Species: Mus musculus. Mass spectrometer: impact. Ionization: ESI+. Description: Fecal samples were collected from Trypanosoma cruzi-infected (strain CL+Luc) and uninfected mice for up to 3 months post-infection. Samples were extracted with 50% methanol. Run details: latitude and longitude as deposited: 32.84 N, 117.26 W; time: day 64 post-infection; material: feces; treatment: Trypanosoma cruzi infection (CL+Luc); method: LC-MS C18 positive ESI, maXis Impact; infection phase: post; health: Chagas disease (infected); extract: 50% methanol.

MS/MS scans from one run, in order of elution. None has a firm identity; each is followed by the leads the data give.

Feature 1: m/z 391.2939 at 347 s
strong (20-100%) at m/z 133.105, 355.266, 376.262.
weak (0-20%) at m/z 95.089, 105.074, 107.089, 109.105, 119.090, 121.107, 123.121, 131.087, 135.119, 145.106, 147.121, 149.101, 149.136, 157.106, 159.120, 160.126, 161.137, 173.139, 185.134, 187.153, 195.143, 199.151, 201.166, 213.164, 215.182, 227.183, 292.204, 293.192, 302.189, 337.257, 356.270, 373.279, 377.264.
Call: Not annotated.

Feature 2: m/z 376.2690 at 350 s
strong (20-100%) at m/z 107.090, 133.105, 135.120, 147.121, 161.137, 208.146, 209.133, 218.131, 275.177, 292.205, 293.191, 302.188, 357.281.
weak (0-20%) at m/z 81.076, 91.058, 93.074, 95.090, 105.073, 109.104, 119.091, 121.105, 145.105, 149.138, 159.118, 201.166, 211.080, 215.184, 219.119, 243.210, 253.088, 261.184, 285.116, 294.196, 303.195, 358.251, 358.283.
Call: Unassigned.

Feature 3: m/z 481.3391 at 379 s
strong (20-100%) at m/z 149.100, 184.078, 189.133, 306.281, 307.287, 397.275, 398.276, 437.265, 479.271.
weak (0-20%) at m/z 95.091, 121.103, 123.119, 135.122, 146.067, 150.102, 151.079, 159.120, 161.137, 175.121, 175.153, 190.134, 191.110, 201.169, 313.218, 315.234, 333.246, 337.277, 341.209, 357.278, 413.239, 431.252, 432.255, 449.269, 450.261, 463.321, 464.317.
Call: Not annotated.

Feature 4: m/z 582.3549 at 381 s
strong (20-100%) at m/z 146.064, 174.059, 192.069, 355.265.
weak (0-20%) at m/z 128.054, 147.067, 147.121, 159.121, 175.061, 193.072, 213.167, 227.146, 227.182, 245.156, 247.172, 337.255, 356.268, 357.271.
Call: Tentative composition C30H50N3O6S+. The selected precursor is its M+2 isotope peak.

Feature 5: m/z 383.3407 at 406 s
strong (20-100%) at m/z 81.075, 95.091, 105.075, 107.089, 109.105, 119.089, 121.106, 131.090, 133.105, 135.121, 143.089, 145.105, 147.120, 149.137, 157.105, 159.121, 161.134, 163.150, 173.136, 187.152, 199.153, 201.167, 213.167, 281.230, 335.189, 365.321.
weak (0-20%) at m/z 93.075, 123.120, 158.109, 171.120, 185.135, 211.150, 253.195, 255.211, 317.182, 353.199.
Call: No confident match or formula.

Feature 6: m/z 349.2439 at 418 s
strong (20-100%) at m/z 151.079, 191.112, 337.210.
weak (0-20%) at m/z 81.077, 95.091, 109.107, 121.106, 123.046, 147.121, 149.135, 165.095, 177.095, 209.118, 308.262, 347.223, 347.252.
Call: Candidate ion formulas, none certain: C18H37O4S+ (44% of fragment height).

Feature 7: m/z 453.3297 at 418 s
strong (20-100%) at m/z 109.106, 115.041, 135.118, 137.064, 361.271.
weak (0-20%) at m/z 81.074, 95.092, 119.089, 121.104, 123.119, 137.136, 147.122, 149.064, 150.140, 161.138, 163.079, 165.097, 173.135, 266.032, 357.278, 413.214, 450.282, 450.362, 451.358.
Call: Unassigned.

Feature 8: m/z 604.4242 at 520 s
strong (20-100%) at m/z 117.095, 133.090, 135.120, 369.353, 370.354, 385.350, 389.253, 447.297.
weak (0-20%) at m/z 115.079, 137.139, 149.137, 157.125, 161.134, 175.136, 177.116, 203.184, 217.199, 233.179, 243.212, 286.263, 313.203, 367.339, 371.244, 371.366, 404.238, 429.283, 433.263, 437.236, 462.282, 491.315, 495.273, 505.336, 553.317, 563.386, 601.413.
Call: Not annotated.

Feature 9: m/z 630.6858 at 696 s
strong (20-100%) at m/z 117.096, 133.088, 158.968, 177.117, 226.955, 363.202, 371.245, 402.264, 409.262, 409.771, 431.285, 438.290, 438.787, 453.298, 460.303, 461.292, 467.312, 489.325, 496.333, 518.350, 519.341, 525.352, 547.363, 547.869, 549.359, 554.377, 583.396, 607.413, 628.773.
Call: Likely inorganic or metal-containing ion. This scan alone may not settle the call.

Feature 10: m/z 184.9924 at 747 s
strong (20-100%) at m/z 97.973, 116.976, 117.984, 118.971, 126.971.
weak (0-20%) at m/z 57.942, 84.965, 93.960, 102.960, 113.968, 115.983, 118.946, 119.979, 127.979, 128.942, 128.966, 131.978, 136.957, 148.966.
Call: Likely inorganic or metal-containing ion.
